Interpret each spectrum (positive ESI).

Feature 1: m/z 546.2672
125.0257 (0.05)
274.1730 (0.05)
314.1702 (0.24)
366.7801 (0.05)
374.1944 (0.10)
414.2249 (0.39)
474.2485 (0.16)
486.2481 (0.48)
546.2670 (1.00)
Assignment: [M+Na]+ of C27H41NO9; a weak lead is CC(=O)OC(C)C=CC(=O)NC1CC(C)C(CC=C(C)C=CC2OC(C)(O)C(O)C3(CO3)C2O)OC1C or something close to it. Class: Fatty Acyls. Confidence 0.67. Eluted at 377 s.
Fragment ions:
  546.2670: C27H41NNaO9+ precursor
  486.2481: C25H37NNaO7+ (loss of C2H4O2)
  414.2249: C22H33NNaO5+ (loss of C5H8O4)
  374.1944: C19H29NNaO5+ (loss of C8H12O4)
Possible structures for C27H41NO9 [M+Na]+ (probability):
  CC(=O)OC(C)C=CC(=O)NC1CC(C)C(CC=C(C)C=CC2OC(C)(O)C(O)C3(CO3)C2O)OC1C (0.67)
  not listed (0.33)

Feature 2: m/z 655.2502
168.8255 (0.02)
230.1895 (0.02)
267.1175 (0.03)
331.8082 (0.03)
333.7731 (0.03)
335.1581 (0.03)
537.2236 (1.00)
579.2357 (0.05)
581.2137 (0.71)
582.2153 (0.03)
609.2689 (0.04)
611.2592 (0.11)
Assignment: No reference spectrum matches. Ranked ion formulas (unconfirmed): C33H39N2O12+ 0.14. Eluted at 382 s.

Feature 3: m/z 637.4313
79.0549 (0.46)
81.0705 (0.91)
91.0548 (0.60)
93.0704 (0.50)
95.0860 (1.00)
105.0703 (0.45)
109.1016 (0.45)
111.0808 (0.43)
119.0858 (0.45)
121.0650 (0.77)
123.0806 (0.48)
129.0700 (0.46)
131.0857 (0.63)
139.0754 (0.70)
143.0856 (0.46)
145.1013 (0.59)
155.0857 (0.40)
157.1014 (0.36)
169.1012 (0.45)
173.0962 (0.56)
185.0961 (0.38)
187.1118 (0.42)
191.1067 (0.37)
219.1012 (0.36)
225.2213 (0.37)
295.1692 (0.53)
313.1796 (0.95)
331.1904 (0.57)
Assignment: Ion formula probably C36H61O9+. Confidence 0.73. Eluted at 388 s.
Fragment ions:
  331.1904: C20H27O4+
  313.1796: C20H25O3+
  295.1692: C20H23O2+
  225.2213: C15H29O+
  219.1012: C13H15O3+
  191.1067: C12H15O2+
  187.1118: C13H15O+
  185.0961: C13H13O+
  173.0962: C12H13O+
  169.1012: C13H13+
  157.1014: C12H13+
  155.0857: C12H11+
  145.1013: C11H13+
  143.0856: C11H11+
  139.0754: C8H11O2+
  131.0857: C10H11+
  129.0700: C10H9+
  123.0806: C8H11O+
  121.0650: C8H9O+
  119.0858: C9H11+
  111.0808: C7H11O+
  109.1016: C8H13+
  105.0703: C8H9+
  95.0860: C7H11+
  93.0704: C7H9+
  91.0548: C7H7+
  81.0705: C6H9+
  79.0549: C6H7+

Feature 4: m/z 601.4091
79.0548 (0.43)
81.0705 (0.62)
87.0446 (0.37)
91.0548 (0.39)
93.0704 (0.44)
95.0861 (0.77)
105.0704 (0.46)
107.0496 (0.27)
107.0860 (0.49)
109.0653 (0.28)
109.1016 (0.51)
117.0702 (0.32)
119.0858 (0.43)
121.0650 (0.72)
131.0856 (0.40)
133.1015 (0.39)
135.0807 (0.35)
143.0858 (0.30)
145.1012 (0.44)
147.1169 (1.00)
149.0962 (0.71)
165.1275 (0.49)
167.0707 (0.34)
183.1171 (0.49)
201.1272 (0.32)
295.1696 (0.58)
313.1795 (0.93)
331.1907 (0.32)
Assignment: Ion formula probably C36H57O7+. Confidence 0.55. Eluted at 389 s.
Fragment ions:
  331.1907: C20H27O4+
  313.1795: C20H25O3+
  295.1696: C20H23O2+
  201.1272: C14H17O+
  183.1171: C14H15+
  167.0707: C9H11O3+
  165.1275: C11H17O+
  149.0962: C10H13O+
  147.1169: C11H15+
  145.1012: C11H13+
  143.0858: C11H11+
  135.0807: C9H11O+
  133.1015: C10H13+
  131.0856: C10H11+
  121.0650: C8H9O+
  119.0858: C9H11+
  117.0702: C9H9+
  109.1016: C8H13+
  109.0653: C7H9O+
  107.0860: C8H11+
  107.0496: C7H7O+
  105.0704: C8H9+
  95.0861: C7H11+
  93.0704: C7H9+
  91.0548: C7H7+
  87.0446: C4H7O2+
  81.0705: C6H9+
  79.0548: C6H7+

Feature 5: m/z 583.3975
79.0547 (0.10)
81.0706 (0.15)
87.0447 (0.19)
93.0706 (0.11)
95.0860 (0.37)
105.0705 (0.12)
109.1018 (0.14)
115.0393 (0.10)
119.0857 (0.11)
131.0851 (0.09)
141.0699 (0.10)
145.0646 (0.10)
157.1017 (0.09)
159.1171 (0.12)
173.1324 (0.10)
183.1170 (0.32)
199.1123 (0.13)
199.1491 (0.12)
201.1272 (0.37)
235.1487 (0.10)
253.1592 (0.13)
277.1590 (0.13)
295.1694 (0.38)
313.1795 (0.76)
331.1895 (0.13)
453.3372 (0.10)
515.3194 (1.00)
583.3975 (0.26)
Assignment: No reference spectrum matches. Formula: undetermined. Low-mass fragments fit 173.1324 C13H17+, 159.1171 C12H15+, 157.1017 C12H13+, 141.0699 C11H9+, 119.0857 C9H11+, 115.0393 C5H7O3+, 109.1018 C8H13+, 105.0705 C8H9+, 95.0860 C7H11+, 93.0706 C7H9+, 87.0447 C4H7O2+, 81.0706 C6H9+, 79.0547 C6H7+. Eluted at 389 s.

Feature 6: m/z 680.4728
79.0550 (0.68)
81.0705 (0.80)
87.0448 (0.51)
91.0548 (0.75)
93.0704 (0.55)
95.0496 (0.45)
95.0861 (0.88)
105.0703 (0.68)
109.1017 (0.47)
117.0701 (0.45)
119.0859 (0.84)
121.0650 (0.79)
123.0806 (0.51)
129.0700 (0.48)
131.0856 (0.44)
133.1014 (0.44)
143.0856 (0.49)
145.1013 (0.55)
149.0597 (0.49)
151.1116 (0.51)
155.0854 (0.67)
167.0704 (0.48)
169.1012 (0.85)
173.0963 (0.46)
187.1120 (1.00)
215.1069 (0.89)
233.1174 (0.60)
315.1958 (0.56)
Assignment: Ion formula probably C38H66NO9+. Confidence 0.53. Eluted at 390 s.
Fragment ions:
  315.1958: C20H27O3+
  233.1174: C14H17O3+
  215.1069: C14H15O2+
  187.1120: C13H15O+
  173.0963: C12H13O+
  169.1012: C13H13+
  167.0704: C9H11O3+
  155.0854: C12H11+
  151.1116: C10H15O+
  149.0597: C9H9O2+
  145.1013: C11H13+
  143.0856: C11H11+
  133.1014: C10H13+
  131.0856: C10H11+
  129.0700: C10H9+
  123.0806: C8H11O+
  121.0650: C8H9O+
  119.0859: C9H11+
  117.0701: C9H9+
  109.1017: C8H13+
  105.0703: C8H9+
  95.0861: C7H11+
  95.0496: C6H7O+
  93.0704: C7H9+
  91.0548: C7H7+
  87.0448: C4H7O2+
  81.0705: C6H9+
  79.0550: C6H7+

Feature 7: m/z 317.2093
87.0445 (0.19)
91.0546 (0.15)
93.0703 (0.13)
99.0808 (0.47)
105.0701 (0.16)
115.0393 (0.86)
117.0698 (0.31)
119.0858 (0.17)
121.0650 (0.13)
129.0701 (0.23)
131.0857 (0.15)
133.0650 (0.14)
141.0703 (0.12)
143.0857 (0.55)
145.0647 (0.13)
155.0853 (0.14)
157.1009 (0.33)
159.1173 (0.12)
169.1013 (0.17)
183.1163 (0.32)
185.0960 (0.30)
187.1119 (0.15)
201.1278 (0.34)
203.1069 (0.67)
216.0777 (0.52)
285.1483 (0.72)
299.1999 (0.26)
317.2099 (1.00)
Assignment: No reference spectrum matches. Formula: undetermined. Precursor loses H2O to 299.1999. Low-mass fragments fit 157.1009 C12H13+, 155.0853 C12H11+, 143.0857 C11H11+, 121.0650 C8H9O+, 119.0858 C9H11+, 117.0698 C9H9+, 115.0393 C5H7O3+, 105.0701 C8H9+, 99.0808 C6H11O+, 93.0703 C7H9+, 91.0546 C7H7+, 87.0445 C4H7O2+. Often a marker: 91.0546 (benzyl or tropylium); isomers are possible. Eluted at 392 s.

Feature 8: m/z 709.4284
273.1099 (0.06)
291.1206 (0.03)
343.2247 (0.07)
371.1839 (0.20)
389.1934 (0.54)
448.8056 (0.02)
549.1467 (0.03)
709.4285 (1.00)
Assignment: Ion formula probably C40H62NaO9+. Confidence 0.78. Eluted at 400 s.
Fragment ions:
  709.4285: C40H62NaO9+ precursor
  389.1934: C20H30NaO6+
  371.1839: C20H28NaO5+
  343.2247: C20H32NaO3+
  291.1206: C14H20NaO5+
  273.1099: C14H18NaO4+

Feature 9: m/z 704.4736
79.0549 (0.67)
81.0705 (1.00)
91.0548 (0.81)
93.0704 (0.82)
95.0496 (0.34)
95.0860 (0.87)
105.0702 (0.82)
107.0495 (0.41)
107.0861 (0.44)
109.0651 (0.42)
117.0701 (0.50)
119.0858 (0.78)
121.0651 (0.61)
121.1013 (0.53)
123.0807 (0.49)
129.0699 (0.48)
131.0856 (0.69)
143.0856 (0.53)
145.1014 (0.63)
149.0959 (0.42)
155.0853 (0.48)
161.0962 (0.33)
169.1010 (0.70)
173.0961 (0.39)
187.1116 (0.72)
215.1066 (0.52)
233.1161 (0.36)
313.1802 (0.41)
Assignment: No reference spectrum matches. Ranked ion formulas (unconfirmed): C40H66NO9+ 0.73. The first would be C40H65NO9 as [M+H]+. If C40H66NO9+: main product ions: 313.1802 C20H25O3+, 215.1066 C14H15O2+, 187.1116 C13H15O+, 173.0961 C12H13O+, 169.1010 C13H13+, 161.0962 C11H13O+, 155.0853 C12H11+, 149.0959 C10H13O+, 145.1014 C11H13+, 143.0856 C11H11+, 131.0856 C10H11+, 129.0699 C10H9+, 123.0807 C8H11O+, 121.1013 C9H13+, 121.0651 C8H9O+, 119.0858 C9H11+, 117.0701 C9H9+, 109.0651 C7H9O+, 107.0861 C8H11+, 107.0495 C7H7O+, 105.0702 C8H9+, 95.0860 C7H11+, 95.0496 C6H7O+, 93.0704 C7H9+, 91.0548 C7H7+, 81.0705 C6H9+, 79.0549 C6H7+. Eluted at 400 s.

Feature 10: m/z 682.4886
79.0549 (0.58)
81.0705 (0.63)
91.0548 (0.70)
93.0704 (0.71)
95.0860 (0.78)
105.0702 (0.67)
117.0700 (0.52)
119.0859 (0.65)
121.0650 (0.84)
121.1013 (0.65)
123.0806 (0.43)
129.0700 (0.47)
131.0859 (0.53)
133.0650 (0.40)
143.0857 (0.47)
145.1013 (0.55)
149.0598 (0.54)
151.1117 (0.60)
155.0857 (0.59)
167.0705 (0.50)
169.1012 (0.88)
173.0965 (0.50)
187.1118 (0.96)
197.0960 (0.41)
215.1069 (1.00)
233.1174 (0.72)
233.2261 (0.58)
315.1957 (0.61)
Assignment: Ion formula probably C38H68NO9+. Confidence 0.53. Eluted at 418 s.
Fragment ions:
  315.1957: C20H27O3+
  233.2261: C17H29+
  233.1174: C14H17O3+
  215.1069: C14H15O2+
  197.0960: C14H13O+
  187.1118: C13H15O+
  173.0965: C12H13O+
  169.1012: C13H13+
  167.0705: C9H11O3+
  155.0857: C12H11+
  151.1117: C10H15O+
  149.0598: C9H9O2+
  145.1013: C11H13+
  143.0857: C11H11+
  133.0650: C9H9O+
  131.0859: C10H11+
  129.0700: C10H9+
  123.0806: C8H11O+
  121.1013: C9H13+
  121.0650: C8H9O+
  119.0859: C9H11+
  117.0700: C9H9+
  105.0702: C8H9+
  95.0860: C7H11+
  93.0704: C7H9+
  91.0548: C7H7+
  81.0705: C6H9+
  79.0549: C6H7+

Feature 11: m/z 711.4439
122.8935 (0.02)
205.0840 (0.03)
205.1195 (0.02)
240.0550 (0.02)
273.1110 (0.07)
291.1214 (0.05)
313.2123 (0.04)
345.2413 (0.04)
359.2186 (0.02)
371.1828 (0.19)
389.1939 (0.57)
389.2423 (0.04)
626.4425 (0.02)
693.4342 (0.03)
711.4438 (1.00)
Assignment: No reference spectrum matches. Formula: undetermined. Eluted at 420 s.

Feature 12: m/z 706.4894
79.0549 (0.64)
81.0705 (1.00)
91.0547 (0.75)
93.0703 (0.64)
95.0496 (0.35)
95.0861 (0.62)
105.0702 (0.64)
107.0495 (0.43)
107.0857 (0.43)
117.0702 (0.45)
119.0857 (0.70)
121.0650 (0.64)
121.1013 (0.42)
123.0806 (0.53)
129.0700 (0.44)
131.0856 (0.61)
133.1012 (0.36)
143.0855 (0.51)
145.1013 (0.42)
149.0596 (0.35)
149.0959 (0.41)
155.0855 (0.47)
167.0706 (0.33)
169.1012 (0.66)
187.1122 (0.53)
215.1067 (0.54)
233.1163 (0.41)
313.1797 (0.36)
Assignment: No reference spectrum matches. Ranked ion formulas (unconfirmed): C40H68NO9+ 0.78. The first would be C40H67NO9 as [M+H]+. If C40H68NO9+: fragments: 313.1797 C20H25O3+, 215.1067 C14H15O2+, 187.1122 C13H15O+, 169.1012 C13H13+, 167.0706 C9H11O3+, 155.0855 C12H11+, 149.0959 C10H13O+, 149.0596 C9H9O2+, 145.1013 C11H13+, 143.0855 C11H11+, 133.1012 C10H13+, 131.0856 C10H11+, 129.0700 C10H9+, 123.0806 C8H11O+, 121.1013 C9H13+, 121.0650 C8H9O+, 119.0857 C9H11+, 117.0702 C9H9+, 107.0857 C8H11+, 107.0495 C7H7O+, 105.0702 C8H9+, 95.0861 C7H11+, 95.0496 C6H7O+, 93.0703 C7H9+, 91.0547 C7H7+, 81.0705 C6H9+, 79.0549 C6H7+. Eluted at 421 s.

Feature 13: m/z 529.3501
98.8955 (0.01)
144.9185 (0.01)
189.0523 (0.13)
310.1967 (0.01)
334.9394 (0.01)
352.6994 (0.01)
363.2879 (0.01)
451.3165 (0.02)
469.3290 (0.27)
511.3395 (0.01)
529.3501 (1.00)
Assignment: Ion formula probably C30H50NaO6+. Confidence 0.77. Eluted at 424 s.
Fragment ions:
  529.3501: C30H50NaO6+ precursor
  511.3395: C30H48NaO5+ (loss of H2O)
  469.3290: C28H46NaO4+ (loss of C2H4O2)
  363.2879: C21H40NaO3+ (loss of C9H10O3)
  189.0523: C9H10NaO3+
Possible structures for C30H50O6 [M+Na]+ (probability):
  CC(=O)OC1(C)C(C(O)C(C)C(C)(C)O)OC2CC3C4CCC5CC(O)CCC5(C)C4CCC3(C)C21 (0.15)
  CC(=O)OC1CCC2(C)C(O)(CC(=O)C3C4CCC(C(C)CCC(C)C(C)C)C4(C)CC(O)C32O)C1 (0.03)
  not listed (0.82)

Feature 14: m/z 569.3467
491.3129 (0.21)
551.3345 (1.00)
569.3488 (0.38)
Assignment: Ion formula probably C32H50NaO7+. Confidence 0.88. Eluted at 434 s.
Fragment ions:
  569.3488: C32H50NaO7+ precursor
  551.3345: C32H48NaO6+ (loss of H2O)
  491.3129: C30H44NaO4+ (loss of C2H6O3)

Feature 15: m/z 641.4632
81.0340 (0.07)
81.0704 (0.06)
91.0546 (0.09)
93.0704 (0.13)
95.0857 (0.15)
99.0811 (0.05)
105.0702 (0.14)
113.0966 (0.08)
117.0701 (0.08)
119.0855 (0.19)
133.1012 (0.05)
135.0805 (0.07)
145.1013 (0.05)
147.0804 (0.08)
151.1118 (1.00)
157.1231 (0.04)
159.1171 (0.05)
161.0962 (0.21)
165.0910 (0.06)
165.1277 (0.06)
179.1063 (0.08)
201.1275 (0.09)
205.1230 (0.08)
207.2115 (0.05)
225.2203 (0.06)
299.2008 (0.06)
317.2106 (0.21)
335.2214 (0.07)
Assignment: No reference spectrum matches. Ranked ion formulas (unconfirmed): C36H65O9+ 0.73. The first would be C36H64O9 as [M+H]+. If C36H65O9+: peaks explained: 335.2214 C20H31O4+, 317.2106 C20H29O3+, 299.2008 C20H27O2+, 207.2115 C15H27+, 205.1230 C13H17O2+, 201.1275 C14H17O+, 179.1063 C11H15O2+, 165.1277 C11H17O+, 165.0910 C10H13O2+, 161.0962 C11H13O+, 159.1171 C12H15+, 157.1231 C9H17O2+, 151.1118 C10H15O+, 147.0804 C10H11O+, 145.1013 C11H13+, 135.0805 C9H11O+, 133.1012 C10H13+, 119.0855 C9H11+, 117.0701 C9H9+, 113.0966 C7H13O+, 105.0702 C8H9+, 99.0811 C6H11O+, 95.0857 C7H11+, 93.0704 C7H9+, 91.0546 C7H7+, 81.0704 C6H9+, 81.0340 C5H5O+. Eluted at 437 s.

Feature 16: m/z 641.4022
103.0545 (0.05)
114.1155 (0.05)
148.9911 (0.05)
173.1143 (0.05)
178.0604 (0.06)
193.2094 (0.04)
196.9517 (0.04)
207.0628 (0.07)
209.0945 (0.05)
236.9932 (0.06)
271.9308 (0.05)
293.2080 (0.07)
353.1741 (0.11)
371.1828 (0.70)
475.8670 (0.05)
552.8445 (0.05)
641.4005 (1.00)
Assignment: Ion formula probably C36H58NaO8+. Confidence 0.74. Eluted at 472 s.
Fragment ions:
  641.4005: C36H58NaO8+ precursor
  371.1828: C20H28NaO5+
  353.1741: C20H26NaO4+
  209.0945: C13H14NaO+
  207.0628: C9H12NaO4+
  103.0545: C8H7+

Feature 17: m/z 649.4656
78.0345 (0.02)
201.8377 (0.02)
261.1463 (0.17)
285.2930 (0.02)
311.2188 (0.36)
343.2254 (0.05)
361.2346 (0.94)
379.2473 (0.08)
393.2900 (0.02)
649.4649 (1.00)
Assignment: [M+Na]+ of C36H66O8; a weak lead is CCCCCC(O)C=CC1C(O)CC(O)C1CCCCCCC(=O)OCC(CO)OC(=O)CCCCCCCCCC(C)C or something close to it. Class: Fatty Acyls. Confidence 0.52. Eluted at 489 s.
Fragment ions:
  649.4649: C36H66NaO8+ precursor
  361.2346: C20H34NaO4+
  343.2254: C20H32NaO3+
  311.2188: C16H32NaO4+
  261.1463: C14H22NaO3+

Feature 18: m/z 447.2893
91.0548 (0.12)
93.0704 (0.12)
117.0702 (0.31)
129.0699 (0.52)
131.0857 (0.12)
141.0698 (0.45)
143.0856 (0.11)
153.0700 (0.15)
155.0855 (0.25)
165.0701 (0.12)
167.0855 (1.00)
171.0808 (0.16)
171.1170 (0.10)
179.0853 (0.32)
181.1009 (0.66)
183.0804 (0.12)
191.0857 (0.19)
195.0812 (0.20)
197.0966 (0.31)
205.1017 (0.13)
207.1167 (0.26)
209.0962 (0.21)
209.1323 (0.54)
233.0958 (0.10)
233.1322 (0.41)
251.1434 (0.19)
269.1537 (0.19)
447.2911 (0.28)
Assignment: Ion formula probably C30H39O3+. Confidence 0.55. Eluted at 506 s.
Fragment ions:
  447.2911: C30H39O3+ precursor
  269.1537: C18H21O2+ (loss of C12H18O)
  251.1434: C18H19O+ (loss of C12H20O2)
  233.1322: C18H17+
  233.0958: C17H13O+
  209.1323: C16H17+
  209.0962: C15H13O+
  207.1167: C16H15+
  205.1017: C16H13+
  197.0966: C14H13O+
  195.0812: C14H11O+
  191.0857: C15H11+
  183.0804: C13H11O+
  181.1009: C14H13+
  179.0853: C14H11+
  171.1170: C13H15+
  171.0808: C12H11O+
  167.0855: C13H11+
  165.0701: C13H9+
  155.0855: C12H11+
  153.0700: C12H9+
  143.0856: C11H11+
  141.0698: C11H9+
  131.0857: C10H11+
  129.0699: C10H9+
  117.0702: C9H9+
  93.0704: C7H9+
  91.0548: C7H7+

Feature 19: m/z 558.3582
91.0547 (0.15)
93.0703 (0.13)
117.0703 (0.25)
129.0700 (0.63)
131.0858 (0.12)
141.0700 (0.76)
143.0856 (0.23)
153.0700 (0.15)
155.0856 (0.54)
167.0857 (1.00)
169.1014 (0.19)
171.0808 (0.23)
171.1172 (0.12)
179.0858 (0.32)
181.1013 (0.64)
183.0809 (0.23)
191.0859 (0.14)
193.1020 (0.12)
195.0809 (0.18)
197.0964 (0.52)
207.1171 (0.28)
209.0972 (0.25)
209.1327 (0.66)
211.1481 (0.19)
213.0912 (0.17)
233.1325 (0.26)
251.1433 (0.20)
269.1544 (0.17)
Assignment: Ion formula probably C36H48NO4+. Confidence 0.53. Eluted at 518 s.
Fragment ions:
  269.1544: C18H21O2+
  251.1433: C18H19O+
  233.1325: C18H17+
  213.0912: C14H13O2+
  211.1481: C16H19+
  209.1327: C16H17+
  209.0972: C15H13O+
  207.1171: C16H15+
  197.0964: C14H13O+
  195.0809: C14H11O+
  193.1020: C15H13+
  191.0859: C15H11+
  183.0809: C13H11O+
  181.1013: C14H13+
  179.0858: C14H11+
  171.1172: C13H15+
  171.0808: C12H11O+
  169.1014: C13H13+
  167.0857: C13H11+
  155.0856: C12H11+
  153.0700: C12H9+
  143.0856: C11H11+
  141.0700: C11H9+
  131.0858: C10H11+
  129.0700: C10H9+
  117.0703: C9H9+
  93.0703: C7H9+
  91.0547: C7H7+

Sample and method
Organism or sample type: Stachytarpheta cayennensis
Instrument: Q Exactive
Preparation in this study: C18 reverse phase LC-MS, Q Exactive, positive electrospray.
Extract: methanol-water (4:1)
Latitude and longitude as deposited: 21.64 N, 158.07 W
Method: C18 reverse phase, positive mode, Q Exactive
Material: plant
Project: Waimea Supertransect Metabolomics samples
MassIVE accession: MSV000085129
